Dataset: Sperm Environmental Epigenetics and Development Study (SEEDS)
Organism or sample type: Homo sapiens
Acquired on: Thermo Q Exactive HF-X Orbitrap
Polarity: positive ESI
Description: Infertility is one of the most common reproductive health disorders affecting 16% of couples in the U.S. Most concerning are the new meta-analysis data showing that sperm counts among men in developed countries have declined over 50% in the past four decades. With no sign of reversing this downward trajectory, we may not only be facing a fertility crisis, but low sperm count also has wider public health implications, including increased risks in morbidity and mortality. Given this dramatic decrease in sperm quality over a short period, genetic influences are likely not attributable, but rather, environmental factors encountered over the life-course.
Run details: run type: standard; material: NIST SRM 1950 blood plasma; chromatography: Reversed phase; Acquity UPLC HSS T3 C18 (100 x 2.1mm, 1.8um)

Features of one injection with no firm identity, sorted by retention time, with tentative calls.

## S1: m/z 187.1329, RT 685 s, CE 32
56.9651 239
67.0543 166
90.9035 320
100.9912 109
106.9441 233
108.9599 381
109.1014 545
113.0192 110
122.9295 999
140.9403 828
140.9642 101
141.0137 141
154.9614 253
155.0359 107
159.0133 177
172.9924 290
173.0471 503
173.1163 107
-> Best ion formula, uncertain: C10H19O3+. This ion alone may not settle the call. Some main peaks are unassigned, so the spectrum may be mixed. The spectrum may be mixed.

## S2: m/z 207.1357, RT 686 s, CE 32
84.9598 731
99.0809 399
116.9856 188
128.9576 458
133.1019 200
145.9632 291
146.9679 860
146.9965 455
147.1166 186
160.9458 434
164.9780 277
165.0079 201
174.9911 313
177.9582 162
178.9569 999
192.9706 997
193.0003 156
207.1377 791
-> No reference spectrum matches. No formula scored well. By mass alone: 99.0809 C6H11O+. The spectrum may be mixed.

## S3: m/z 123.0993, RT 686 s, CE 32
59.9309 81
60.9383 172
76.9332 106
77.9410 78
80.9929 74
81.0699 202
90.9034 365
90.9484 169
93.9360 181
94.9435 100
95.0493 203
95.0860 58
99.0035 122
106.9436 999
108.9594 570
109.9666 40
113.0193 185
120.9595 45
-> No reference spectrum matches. No formula scored well. The spectrum may be mixed.

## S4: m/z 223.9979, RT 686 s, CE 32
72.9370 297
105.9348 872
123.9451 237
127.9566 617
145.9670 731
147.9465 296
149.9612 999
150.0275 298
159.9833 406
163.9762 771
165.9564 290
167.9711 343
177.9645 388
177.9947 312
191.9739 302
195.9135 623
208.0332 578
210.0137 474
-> Likely inorganic or metal-containing ion. Confidence 0.80. The spectrum may be mixed.

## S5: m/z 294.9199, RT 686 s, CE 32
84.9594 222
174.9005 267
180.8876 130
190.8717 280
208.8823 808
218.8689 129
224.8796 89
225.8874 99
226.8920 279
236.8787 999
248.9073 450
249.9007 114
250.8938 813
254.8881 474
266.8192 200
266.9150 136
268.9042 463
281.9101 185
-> Likely inorganic or metal-containing ion. Confidence 0.80. The spectrum may be mixed.

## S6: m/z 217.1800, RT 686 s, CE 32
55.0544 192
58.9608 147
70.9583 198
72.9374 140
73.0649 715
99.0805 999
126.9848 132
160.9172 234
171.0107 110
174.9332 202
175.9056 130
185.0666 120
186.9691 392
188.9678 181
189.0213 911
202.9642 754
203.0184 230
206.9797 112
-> C12H25O3+; most likely C12H24O3 as [M+H]+. No structure assigned. The spectrum may be mixed.

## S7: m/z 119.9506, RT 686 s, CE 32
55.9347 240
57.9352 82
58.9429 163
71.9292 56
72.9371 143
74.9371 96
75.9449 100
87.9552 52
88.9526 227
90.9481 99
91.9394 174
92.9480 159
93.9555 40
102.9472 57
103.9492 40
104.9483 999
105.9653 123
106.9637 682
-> Likely inorganic or metal-containing ion. Confidence 0.80. The spectrum may be mixed.

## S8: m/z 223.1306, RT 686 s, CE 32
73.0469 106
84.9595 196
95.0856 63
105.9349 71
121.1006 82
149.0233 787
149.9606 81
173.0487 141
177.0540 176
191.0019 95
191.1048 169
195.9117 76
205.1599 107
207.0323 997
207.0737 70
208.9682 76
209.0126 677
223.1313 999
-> Likely siloxane background ion. Confidence 0.95. The spectrum may be mixed.

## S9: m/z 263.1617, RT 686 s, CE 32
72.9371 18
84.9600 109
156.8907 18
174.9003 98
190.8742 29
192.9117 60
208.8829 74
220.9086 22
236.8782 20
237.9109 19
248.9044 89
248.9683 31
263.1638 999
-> Likely inorganic or metal-containing ion. Confidence 0.80.

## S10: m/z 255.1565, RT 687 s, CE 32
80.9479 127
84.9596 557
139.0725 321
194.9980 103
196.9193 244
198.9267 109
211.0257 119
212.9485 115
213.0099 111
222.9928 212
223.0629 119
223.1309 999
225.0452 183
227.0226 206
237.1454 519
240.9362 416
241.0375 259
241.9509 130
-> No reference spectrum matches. No formula scored well. Precursor loses H2O to 237.1454, CH4O to 223.1309.

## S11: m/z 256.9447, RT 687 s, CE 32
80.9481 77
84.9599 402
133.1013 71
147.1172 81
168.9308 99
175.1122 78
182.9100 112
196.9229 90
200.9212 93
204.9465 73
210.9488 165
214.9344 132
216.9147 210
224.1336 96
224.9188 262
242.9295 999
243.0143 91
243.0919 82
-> Likely inorganic or metal-containing ion. Confidence 0.80. The spectrum may be mixed.

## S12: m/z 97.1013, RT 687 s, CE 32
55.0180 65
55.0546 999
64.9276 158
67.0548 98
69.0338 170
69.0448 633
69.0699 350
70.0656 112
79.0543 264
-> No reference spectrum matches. No formula scored well. Precursor loses C2H4 to 69.0699, C3H6 to 55.0546. By mass alone: 69.0699 C5H9+, 67.0548 C5H7+, 55.0546 C4H7+. The spectrum may be mixed.

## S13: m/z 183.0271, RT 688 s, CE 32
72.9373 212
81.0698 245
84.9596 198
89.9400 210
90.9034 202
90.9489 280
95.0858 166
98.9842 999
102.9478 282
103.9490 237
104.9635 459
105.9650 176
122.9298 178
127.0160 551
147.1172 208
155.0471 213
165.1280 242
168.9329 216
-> Likely inorganic or metal-containing ion. Confidence 0.80. The spectrum may be mixed.

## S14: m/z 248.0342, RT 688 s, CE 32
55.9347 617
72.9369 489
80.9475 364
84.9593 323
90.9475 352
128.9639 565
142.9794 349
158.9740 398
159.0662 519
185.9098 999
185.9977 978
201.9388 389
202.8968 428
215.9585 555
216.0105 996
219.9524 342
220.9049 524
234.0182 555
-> Likely inorganic or metal-containing ion. Confidence 0.80.

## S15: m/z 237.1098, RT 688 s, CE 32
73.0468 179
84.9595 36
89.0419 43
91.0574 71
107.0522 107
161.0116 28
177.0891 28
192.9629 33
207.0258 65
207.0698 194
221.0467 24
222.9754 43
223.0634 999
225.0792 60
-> Likely siloxane background ion. Confidence 0.95. The spectrum may be mixed.

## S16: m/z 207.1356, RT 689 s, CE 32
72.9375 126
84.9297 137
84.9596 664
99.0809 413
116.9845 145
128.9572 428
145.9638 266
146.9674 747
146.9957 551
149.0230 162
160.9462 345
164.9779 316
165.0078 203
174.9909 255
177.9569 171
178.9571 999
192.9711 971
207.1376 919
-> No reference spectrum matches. No formula scored well. By mass alone: 99.0809 C6H11O+. The spectrum may be mixed.

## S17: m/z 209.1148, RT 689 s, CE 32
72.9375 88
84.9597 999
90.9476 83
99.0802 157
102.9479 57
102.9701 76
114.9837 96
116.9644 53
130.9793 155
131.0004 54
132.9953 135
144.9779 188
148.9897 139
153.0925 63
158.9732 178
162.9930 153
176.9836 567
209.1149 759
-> Ion formula C10H18NaO3+; adduct and structure open. This ion alone may not settle the call. Some main peaks are unassigned, so the spectrum may be mixed. The spectrum may be mixed.

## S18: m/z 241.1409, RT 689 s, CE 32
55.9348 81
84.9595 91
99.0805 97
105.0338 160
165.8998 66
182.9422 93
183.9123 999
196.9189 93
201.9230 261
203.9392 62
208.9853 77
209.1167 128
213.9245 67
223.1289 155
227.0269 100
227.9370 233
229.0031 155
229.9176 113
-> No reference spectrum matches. No formula scored well. By mass alone: 99.0805 C6H11O+. The spectrum may be mixed.

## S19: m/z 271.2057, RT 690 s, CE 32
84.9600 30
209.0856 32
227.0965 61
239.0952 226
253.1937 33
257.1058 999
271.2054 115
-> Ion formula C19H27O+; adduct and structure open. A better scan would help confirm this. Some main peaks are unassigned, so the spectrum may be mixed. The spectrum may be mixed.

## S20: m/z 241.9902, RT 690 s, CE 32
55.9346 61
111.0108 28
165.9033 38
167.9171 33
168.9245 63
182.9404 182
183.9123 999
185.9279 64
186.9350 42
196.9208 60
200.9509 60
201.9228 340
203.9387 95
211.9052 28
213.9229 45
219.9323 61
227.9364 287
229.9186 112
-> Likely inorganic or metal-containing ion. Confidence 0.80. The spectrum may be mixed.

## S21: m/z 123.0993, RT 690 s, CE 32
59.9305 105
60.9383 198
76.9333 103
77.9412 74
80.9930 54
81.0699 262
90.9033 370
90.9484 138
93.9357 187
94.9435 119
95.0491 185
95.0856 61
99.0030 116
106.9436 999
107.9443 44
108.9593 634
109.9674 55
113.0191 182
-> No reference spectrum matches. No formula scored well. The spectrum may be mixed.

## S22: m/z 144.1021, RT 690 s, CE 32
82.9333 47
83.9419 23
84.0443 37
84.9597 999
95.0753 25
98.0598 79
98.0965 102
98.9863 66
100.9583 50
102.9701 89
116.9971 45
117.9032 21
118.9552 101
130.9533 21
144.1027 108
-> Best ion formula, uncertain: C7H14NO2+. This spectrum alone may not be enough to confirm it. Some main peaks are unassigned, so the spectrum may be mixed. The spectrum may be mixed.

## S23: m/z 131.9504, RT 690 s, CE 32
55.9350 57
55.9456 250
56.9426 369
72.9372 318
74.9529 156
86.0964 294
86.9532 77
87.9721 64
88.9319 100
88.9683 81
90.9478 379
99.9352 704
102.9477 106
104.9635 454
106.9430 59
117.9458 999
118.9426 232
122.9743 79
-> Likely inorganic or metal-containing ion. Confidence 0.80. The spectrum may be mixed.

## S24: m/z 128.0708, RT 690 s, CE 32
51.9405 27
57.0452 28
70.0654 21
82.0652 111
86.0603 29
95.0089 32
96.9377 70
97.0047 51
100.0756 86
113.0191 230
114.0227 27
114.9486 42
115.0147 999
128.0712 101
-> Ion formula C6H10NO2+; adduct and structure open. A better scan would help confirm this. Some main peaks are unassigned, so the spectrum may be mixed. The spectrum may be mixed.

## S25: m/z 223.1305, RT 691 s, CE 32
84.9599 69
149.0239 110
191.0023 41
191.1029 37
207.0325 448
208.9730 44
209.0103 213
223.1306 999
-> Likely siloxane background ion. Confidence 0.95.
